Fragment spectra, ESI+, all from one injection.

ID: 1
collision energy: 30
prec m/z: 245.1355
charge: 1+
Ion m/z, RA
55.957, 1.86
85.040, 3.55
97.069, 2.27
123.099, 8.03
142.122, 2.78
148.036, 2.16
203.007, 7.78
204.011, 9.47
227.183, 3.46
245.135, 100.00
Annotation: Low-mass fragments fit 142.122 C8H16NO+. No confident formula. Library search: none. Retention 1.0 min.

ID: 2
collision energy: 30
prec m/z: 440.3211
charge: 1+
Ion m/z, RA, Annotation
59.050, 100.00, C3H7O+
89.060, 19.93, C4H9O2+
115.076, 19.24, C6H11O2+
117.091, 48.24, C6H13O2+
118.872, 22.68, 
133.085, 21.66, C6H13O3+
295.121, 19.09, 
311.723, 17.64, 
373.398, 22.28, 
422.974, 19.62, 
Annotation: Best ion formula, uncertain: C21H46NO8+. The call may need more than this one scan. Retention 1.0 min.

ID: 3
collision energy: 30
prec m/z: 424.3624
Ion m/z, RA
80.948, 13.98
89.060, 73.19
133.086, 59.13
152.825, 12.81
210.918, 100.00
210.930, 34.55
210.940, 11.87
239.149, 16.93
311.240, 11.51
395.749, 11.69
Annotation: Best ion formula, uncertain: C22H50NO6+. The call may need more than this one scan. Some main peaks are unassigned, so the spectrum may be mixed. Retention 1.0 min.

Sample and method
Acquired on: Thermo Q Exactive HF-X Orbitrap
Preparation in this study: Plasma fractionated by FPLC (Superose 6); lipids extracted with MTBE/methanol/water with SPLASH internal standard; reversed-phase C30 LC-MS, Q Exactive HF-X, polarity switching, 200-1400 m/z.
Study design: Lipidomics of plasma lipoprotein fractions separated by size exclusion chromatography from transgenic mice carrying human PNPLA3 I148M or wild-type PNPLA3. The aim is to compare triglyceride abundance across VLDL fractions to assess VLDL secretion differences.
Run type: pooled QC
Method: reversed phase C30, polarity switching
Sample: sample source: Plasma VLDL Fraction; material: Blood (plasma)
Data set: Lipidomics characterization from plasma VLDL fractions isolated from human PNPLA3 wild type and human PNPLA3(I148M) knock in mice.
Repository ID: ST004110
